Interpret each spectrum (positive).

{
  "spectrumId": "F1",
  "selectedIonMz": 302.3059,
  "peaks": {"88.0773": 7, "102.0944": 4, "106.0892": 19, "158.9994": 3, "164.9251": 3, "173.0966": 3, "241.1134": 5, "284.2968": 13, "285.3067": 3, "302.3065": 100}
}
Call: Ion formula C18H40NO2+; adduct and structure open. Elutes at 5.1 min.

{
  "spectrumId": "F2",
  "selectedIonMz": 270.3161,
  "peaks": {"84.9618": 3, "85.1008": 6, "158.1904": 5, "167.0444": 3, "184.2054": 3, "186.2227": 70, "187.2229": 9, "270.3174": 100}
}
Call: Ion formula C18H40N+; adduct and structure open. A better scan would help confirm this. (p = 0.91). Elutes at 5.2 min.
Annotated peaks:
  85.1008 C6H13+ (C12H27N lost)
  158.1904 C10H24N+ (C8H16 lost)
  184.2054 C12H26N+ (C6H14 lost)
  186.2227 C12H28N+ (C6H12 lost)
  270.3174 C18H40N+ precursor

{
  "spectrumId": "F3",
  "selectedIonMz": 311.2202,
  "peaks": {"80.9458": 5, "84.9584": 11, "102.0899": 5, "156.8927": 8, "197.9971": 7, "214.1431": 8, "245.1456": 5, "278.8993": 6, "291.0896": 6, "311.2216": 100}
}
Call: Best ion formula, uncertain: C16H32NaO4+. This ion alone may not settle the call. Elutes at 5.2 min.

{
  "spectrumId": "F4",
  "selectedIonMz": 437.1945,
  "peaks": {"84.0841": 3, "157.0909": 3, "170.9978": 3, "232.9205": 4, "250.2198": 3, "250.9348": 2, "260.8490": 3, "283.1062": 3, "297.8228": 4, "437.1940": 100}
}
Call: Best ion formula, uncertain: C24H30NaO6+. A better scan would help confirm this. Elutes at 5.5 min.

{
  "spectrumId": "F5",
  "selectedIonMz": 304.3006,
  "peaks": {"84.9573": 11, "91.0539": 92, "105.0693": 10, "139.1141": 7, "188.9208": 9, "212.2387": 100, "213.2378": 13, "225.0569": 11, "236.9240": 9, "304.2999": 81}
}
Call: [M]+ of C21H38N; probably Benzododecinium, CCCCCCCCCCCC[N+](C)(C)Cc1ccccc1 or a near isomer. A better scan would help confirm this. (p = 0.87). Elutes at 5.6 min.
Annotated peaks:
  91.0539 C7H7+
  105.0693 C8H9+ (C13H29N lost)
  212.2387 C14H30N+ (C7H8 lost)
  304.2999 C21H38N+ precursor
Chance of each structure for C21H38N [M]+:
  Benzododecinium, CCCCCCCCCCCC[N+](C)(C)Cc1ccccc1 87%
  other 13%

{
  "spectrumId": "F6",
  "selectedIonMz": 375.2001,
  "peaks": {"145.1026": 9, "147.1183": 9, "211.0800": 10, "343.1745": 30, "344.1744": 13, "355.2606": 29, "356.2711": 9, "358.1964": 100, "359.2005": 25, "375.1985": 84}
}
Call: Neutral losses: CH4O to 343.1745. Elutes at 5.7 min.

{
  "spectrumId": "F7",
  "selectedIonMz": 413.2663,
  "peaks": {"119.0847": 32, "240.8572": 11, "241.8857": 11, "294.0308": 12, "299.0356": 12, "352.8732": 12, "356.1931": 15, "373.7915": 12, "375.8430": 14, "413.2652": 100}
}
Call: Best ion formula, uncertain: C24H38NaO4+. A better scan would help confirm this. Elutes at 5.7 min.

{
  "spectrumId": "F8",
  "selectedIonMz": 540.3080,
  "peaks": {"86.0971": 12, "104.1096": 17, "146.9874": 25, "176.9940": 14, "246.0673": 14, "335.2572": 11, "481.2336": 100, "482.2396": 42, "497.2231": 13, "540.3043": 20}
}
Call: Tentatively the lipid LPC 18:3 (C26H48NO7P, [M+Na]+). (p = 0.56). Elutes at 5.7 min.
Annotated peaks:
  86.0971 C5H12N+
  481.2336 C23H39NaO7P+ (C3H9N lost)
  540.3043 C26H48NNaO7P+ precursor

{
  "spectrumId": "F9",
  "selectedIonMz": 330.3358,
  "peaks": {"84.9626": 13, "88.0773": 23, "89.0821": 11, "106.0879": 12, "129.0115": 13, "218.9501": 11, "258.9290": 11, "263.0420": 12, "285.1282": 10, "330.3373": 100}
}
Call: Best ion formula, uncertain: C20H44NO2+. Some main peaks are unassigned, so the spectrum may be mixed. Elutes at 5.8 min.

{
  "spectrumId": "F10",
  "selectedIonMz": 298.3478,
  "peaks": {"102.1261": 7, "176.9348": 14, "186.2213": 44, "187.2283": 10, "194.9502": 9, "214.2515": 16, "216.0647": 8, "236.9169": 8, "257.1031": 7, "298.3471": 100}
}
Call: Best ion formula, uncertain: C20H44N+. Elutes at 5.8 min.

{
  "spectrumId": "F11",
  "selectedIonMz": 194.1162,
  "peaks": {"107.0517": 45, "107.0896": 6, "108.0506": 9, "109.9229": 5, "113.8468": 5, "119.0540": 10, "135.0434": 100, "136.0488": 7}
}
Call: Best ion formula, uncertain: C11H16NO2+. A better scan would help confirm this. (p = 0.87). Elutes at 5.9 min.
Annotated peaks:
  135.0434 C8H7O2+ (C3H9N lost)

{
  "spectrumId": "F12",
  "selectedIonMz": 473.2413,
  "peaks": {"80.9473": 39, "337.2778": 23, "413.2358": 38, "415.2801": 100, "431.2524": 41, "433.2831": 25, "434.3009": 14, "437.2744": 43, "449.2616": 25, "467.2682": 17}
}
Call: Not annotated. Elutes at 6.0 min.

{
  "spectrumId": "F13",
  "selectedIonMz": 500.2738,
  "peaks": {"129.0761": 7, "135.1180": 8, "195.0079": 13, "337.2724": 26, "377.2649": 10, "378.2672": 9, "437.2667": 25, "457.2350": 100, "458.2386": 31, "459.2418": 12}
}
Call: Probably LPE 18:2, C23H44NO7P, as [M+Na]+. (p = 0.74). Elutes at 6.0 min.
Annotated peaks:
  377.2649 C21H38NaO4+ (C2H6NO3P lost)
  457.2350 C21H39NaO7P+ (C2H5N lost)

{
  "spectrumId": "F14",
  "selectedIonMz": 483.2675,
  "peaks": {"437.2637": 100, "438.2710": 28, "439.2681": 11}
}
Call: Neutral losses: CH2O2 to 437.2637. Tentative formulas, best first: C24H39N2O8+, score 0.25. Elutes at 6.0 min.

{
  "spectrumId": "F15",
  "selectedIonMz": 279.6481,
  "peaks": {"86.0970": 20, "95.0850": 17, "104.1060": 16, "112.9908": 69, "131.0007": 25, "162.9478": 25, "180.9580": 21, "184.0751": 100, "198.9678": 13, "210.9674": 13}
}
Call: Unknown. Elutes at 6.0 min.

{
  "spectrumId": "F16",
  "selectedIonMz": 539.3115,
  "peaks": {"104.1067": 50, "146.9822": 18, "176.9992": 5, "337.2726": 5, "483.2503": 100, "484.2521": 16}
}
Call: Neutral losses: C4H8 to 483.2503. Fragments with one fitting formula: 104.1067 C5H14NO+. Elutes at 6.1 min.

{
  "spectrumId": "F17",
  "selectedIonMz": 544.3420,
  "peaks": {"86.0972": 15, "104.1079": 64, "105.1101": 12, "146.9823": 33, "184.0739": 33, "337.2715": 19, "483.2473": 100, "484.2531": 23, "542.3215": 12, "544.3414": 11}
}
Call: Best ion formula, uncertain: C28H51NO7P+. Some main peaks are unassigned, so the spectrum may be mixed. Elutes at 6.1 min.

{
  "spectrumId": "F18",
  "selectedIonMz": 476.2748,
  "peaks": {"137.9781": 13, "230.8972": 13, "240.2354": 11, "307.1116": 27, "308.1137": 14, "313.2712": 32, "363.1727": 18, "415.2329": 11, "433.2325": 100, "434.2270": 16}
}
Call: Tentatively the lipid LPE 16:0 (C21H44NO7P, [M+Na]+). Elutes at 6.2 min.

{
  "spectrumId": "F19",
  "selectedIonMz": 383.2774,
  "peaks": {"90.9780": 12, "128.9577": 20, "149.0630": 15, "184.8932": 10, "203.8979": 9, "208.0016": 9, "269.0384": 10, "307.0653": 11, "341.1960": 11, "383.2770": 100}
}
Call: Best ion formula, uncertain: C20H40NaO5+. This ion alone may not settle the call. Elutes at 6.3 min.

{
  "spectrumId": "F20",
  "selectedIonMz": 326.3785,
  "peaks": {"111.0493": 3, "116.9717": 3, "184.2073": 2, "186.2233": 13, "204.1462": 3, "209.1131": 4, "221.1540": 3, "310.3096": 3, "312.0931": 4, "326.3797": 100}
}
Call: Best ion formula, uncertain: C22H48N+. Elutes at 6.3 min.

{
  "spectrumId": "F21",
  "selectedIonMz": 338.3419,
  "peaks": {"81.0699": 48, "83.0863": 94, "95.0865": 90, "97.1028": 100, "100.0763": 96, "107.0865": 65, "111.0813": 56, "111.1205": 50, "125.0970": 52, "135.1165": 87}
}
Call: Ion formula C22H44NO+; adduct and structure open. Likely class: Fatty Acyls. (p = 1.00). Elutes at 6.4 min.
Annotated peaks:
  81.0699 C6H9+
  83.0863 C6H11+
  95.0865 C7H11+
  100.0763 C5H10NO+
  107.0865 C8H11+
  111.0813 C7H11O+
  125.0970 C8H13O+
  135.1165 C10H15+

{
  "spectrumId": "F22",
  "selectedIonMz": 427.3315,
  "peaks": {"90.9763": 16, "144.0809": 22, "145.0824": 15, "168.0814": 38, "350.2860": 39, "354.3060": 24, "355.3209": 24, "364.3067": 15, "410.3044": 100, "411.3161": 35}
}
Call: Best ion formula, uncertain: C27H43N2O2+. (p = 0.84). Elutes at 6.4 min.
Annotated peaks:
  144.0809 C10H10N+
  168.0814 C12H10N+
  350.2860 C25H36N+ (C2H7NO2 lost)
  364.3067 C22H40N2O2+•
  410.3044 C27H40NO2+ (NH3 lost)
Chance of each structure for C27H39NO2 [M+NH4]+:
  Veratramine, Cc1c(C(C)C2NCC(C)CC2O)ccc2c1CC1C2CC=C2CC(O)CCC21C 19%
  CC1=C2CC3C(CCC4=CC(=O)CCC43C)C2CCC12OC1CC(C)CNC1C2C 7%
  other 74%

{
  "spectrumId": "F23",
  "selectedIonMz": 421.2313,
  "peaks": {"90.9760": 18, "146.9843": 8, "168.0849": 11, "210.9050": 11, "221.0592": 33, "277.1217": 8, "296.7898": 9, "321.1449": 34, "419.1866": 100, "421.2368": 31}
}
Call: Best ion formula, uncertain: C18H39NaO7P+. Some main peaks are unassigned, so the spectrum may be mixed. Elutes at 6.5 min.

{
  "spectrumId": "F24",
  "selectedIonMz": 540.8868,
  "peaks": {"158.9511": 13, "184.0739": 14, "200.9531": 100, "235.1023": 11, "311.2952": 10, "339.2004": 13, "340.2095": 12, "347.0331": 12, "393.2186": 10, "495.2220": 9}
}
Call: Likely inorganic or metal-containing ion. A better scan would help confirm this. (p = 0.54). Elutes at 6.5 min.

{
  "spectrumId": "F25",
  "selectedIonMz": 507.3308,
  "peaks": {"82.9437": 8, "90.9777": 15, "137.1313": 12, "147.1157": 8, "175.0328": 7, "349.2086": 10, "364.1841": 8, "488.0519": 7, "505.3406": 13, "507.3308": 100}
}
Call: Best ion formula, uncertain: C29H47O7+. A better scan would help confirm this. Elutes at 6.6 min.

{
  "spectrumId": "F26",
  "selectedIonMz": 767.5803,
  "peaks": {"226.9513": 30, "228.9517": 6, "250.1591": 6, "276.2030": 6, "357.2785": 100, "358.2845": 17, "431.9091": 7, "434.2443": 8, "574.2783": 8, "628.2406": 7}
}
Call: [M+H]+ of C48H78O7; probably CC(CCC(=O)O)C1CCC2C3C(O)CC4CC(OC(=O)CCC(C)C5CCC6C7CCC8CC(O)CCC8(C)C7CC(O)C56C)CCC4(C)C3CCC12C or a near isomer. Likely class: Steroids and steroid derivatives. (p = 0.74). Elutes at 6.7 min.
Annotated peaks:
  357.2785 C24H37O2+
Chance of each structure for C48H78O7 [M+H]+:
  CC(CCC(=O)OC1CCC2(C)C(C1)CC(O)C1C2CCC2(C)C(C(C)CCC(=O)O)CCC12)C1CCC2C3C(O)CC4CC(O)CCC4(C)C3CCC12C 7%
  CC(CCC(=O)O)C1CCC2C3C(O)CC4CC(OC(=O)CCC(C)C5CCC6C7CCC8CC(O)CCC8(C)C7CC(O)C56C)CCC4(C)C3CCC12C 3%
  other 90%

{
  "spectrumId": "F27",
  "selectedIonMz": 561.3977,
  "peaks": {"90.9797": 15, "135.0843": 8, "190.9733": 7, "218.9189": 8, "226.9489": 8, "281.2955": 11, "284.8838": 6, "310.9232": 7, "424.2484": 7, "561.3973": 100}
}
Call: Best ion formula, uncertain: C28H58NaO9+. A better scan would help confirm this. Elutes at 6.7 min.

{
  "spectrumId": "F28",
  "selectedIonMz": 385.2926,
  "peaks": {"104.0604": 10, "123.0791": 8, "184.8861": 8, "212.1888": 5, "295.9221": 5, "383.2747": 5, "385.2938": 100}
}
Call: Likely siloxane background ion. A better scan would help confirm this. (p = 0.89). Elutes at 6.7 min.

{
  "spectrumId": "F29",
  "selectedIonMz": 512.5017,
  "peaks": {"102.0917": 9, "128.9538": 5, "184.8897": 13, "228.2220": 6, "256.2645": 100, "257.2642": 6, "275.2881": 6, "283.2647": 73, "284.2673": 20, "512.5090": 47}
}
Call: Ion formula C32H66NO3+; adduct and structure open. A better scan would help confirm this. (p = 0.94). Elutes at 6.7 min.
Annotated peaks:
  102.0917 C5H12NO+
  256.2645 C16H34NO+
  283.2647 C18H35O2+
  512.5090 C32H66NO3+ precursor

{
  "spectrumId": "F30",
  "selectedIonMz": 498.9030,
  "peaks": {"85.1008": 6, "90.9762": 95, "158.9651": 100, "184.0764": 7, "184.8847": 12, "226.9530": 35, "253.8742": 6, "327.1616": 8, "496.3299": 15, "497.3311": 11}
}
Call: Likely inorganic or metal-containing ion. (p = 0.80). Elutes at 6.8 min.

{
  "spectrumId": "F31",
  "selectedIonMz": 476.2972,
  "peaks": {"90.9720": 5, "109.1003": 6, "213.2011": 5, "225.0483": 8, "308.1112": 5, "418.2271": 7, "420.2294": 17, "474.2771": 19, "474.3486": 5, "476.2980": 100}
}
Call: Best ion formula, uncertain: C25H43NNaO6+. A better scan would help confirm this. Elutes at 6.8 min.

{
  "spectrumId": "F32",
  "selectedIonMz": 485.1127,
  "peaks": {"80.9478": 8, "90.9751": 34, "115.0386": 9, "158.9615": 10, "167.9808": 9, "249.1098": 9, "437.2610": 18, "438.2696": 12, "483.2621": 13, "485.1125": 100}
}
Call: Ion formula C23H21F3N2NaO3S+; adduct and structure open. This ion alone may not settle the call. Elutes at 6.8 min.

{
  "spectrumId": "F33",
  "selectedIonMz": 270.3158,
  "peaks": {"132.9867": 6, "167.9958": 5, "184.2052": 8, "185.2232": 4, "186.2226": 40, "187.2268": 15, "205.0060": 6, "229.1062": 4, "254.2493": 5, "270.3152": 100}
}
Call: Ion formula C18H40N+; adduct and structure open. Likely class: Organonitrogen compounds. A better scan would help confirm this. (p = 0.98). Elutes at 6.9 min.
Annotated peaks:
  184.2052 C12H26N+ (C6H14 lost)
  186.2226 C12H28N+ (C6H12 lost)
  270.3152 C18H40N+ precursor

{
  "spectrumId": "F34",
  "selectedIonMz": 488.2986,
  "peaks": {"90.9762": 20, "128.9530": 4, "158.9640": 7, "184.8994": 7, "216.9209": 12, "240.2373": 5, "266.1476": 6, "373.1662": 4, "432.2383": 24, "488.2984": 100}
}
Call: Best ion formula, uncertain: C26H43NNaO6+. A better scan would help confirm this. Elutes at 6.9 min.

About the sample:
Organism: Gardnerella vaginalis
MS platform: maXis
Preparation in this study: Cultures frozen, freeze-thawed, extracted with methanol, dried and resuspended in 50% methanol with sulfadimethoxine. Thermo UltiMate UPLC, Kinetex polar C18, Bruker maXis HD Q-ToF, positive ESI MS/MS.
Time: 72 h anaerobic incubation
Medium: fecal culture medium with bile salts
Extract: methanol
Strain: Gardnerella vaginalis JCP8017B
Method: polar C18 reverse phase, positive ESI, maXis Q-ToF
Material: bacterial culture
Project: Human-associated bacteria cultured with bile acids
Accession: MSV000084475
